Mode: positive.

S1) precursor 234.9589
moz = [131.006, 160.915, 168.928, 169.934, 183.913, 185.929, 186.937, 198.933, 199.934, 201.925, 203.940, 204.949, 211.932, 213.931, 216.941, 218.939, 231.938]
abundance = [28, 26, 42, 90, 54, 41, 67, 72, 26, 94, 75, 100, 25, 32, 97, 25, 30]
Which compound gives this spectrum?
Likely inorganic or metal-containing ion. Elutes at 0.0 min.

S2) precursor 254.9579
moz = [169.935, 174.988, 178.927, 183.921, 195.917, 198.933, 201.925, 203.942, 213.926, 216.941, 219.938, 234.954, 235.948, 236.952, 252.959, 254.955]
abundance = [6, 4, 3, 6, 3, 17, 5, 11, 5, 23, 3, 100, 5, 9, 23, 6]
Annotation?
Likely inorganic or metal-containing ion. Elutes at 0.2 min.

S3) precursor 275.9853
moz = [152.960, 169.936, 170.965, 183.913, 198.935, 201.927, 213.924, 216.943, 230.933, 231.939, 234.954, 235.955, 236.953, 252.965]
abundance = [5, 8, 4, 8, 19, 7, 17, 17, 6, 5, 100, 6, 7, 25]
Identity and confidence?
Likely inorganic or metal-containing ion. Elutes at 0.2 min.

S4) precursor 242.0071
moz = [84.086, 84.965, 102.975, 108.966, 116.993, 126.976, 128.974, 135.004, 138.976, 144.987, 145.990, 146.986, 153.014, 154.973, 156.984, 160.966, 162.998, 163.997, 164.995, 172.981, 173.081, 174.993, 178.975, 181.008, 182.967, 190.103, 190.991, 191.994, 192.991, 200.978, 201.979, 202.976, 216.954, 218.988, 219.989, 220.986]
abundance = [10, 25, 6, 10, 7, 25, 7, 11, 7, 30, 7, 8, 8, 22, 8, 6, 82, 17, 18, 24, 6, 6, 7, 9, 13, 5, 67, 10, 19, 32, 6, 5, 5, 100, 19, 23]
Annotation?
Likely inorganic or metal-containing ion. Elutes at 0.3 min.

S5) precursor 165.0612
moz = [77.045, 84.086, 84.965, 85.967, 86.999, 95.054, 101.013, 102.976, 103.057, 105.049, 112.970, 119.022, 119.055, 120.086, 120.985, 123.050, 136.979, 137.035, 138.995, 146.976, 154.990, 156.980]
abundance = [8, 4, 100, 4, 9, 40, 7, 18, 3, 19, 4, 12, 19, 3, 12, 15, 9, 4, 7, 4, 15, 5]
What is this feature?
Losses from the precursor: C2H2O to 123.050, CH2O2 to 119.055. Elutes at 0.4 min.

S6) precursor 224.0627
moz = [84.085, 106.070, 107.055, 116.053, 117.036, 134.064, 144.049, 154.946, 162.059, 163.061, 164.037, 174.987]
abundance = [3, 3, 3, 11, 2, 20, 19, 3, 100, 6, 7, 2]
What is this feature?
Unknown. Elutes at 0.6 min.

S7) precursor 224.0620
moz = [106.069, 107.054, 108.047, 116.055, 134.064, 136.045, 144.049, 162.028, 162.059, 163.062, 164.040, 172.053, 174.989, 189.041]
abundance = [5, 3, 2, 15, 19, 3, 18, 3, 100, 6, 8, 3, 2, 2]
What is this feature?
Best ion formula, uncertain: C7H14NO5S+. Another ion of the same compound would help confirm this. Elutes at 0.6 min.
Peak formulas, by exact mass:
  m/z 164.040 C5H10NO3S+ (loss of C2H4O2)
  m/z 162.059 C6H12NO2S+ (loss of CH2O3)
  m/z 144.049 C6H10NOS+ (loss of CH4O4)
  m/z 134.064 C5H12NOS+ (loss of C2H2O4)
  m/z 116.055 C5H10NS+
  m/z 106.069 C4H12NS+

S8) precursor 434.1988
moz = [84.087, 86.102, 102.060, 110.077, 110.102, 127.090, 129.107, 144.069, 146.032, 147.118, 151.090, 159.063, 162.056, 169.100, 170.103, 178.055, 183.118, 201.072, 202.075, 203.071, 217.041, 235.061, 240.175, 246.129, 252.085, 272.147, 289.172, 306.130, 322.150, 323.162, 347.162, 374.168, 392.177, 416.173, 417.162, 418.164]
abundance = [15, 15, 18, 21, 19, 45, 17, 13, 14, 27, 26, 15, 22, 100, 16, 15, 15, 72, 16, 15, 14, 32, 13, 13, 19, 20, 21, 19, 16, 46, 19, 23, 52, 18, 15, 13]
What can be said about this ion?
Losses from the precursor: C6H10O5 to 272.147. Elutes at 0.7 min.

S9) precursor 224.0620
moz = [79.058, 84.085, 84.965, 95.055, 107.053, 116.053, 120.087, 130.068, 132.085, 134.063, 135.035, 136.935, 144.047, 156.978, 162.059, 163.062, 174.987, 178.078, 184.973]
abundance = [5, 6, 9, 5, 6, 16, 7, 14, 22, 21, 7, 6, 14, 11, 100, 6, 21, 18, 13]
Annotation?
Unknown. Elutes at 1.1 min.

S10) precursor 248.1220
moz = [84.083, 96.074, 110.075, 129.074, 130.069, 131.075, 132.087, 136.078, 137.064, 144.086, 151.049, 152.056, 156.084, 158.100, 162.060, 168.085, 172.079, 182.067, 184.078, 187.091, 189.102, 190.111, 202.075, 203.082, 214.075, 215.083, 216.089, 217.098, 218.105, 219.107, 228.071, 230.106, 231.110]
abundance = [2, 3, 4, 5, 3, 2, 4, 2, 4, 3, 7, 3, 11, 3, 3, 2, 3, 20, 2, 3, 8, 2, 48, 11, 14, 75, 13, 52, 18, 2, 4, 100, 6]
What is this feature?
Likely metal adduct ion. Elutes at 2.7 min.

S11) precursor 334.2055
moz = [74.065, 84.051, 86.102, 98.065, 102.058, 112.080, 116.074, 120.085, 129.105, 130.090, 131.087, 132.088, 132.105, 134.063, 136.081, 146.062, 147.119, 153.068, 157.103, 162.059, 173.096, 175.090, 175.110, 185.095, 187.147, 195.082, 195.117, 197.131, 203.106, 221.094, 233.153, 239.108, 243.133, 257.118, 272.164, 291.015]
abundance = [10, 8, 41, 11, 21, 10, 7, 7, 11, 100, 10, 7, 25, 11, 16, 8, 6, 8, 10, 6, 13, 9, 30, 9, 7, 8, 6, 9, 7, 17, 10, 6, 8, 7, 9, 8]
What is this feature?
No confident match or formula. Elutes at 2.7 min.

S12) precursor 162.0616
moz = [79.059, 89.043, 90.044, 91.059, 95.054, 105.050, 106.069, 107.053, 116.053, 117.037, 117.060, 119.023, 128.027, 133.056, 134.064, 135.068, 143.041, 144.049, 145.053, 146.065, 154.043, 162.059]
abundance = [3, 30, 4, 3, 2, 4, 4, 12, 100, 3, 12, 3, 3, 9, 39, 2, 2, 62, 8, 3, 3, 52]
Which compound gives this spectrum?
C6H12NO2S+; most likely C6H11NO2S as [M+H]+. No structure assigned. Elutes at 2.8 min.
Peak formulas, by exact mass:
  m/z 162.059 C6H12NO2S+ precursor
  m/z 144.049 C6H10NOS+ (loss of H2O)
  m/z 134.064 C5H12NOS+ (loss of CO)
  m/z 116.053 C5H10NS+ (loss of CH2O2)
  m/z 107.053 C4H11OS+ (loss of C2HNO)
  m/z 89.043 C4H9S+ (loss of C2H3NO2)

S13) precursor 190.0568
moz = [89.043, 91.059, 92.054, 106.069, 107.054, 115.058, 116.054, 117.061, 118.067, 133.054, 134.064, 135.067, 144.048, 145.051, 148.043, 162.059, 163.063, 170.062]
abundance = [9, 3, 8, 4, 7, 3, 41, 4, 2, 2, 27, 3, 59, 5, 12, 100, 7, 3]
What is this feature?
Probably not a sample metabolite as such: aluminium adduct ion, AlC10H11O2+. Elutes at 2.8 min.

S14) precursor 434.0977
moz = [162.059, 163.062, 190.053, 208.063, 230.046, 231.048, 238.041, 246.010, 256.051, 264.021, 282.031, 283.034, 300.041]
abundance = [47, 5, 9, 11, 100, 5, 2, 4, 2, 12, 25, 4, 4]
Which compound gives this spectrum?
Candidate ion formulas, none certain: C15H21N3O10P+ (score 0.33, explains 100%). Elutes at 2.9 min.

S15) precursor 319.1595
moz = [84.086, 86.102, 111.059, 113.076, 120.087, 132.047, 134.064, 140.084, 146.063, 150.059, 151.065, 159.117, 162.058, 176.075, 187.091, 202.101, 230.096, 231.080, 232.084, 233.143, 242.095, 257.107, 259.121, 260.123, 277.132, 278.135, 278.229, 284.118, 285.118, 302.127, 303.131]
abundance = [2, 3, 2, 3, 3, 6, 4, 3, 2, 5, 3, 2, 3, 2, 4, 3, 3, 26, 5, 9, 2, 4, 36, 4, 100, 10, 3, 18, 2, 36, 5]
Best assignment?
Likely metal adduct ion. Elutes at 3.0 min.

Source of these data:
Source: Mus musculus
MS platform: impact
Preparation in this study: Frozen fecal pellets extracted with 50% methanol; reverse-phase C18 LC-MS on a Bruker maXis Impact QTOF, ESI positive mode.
Extract: 50% methanol
Method: LC-MS C18 positive ESI, maXis Impact
Treatment: Trypanosoma cruzi infection (CL+Luc)
Infection phase: post
Latitude and longitude as deposited: 32.84 N, 117.26 W
Time: day 7 post-infection
Health: Chagas disease (infected)
Material: feces
Tags: Chagas, fecal, Trypanosoma cruzi
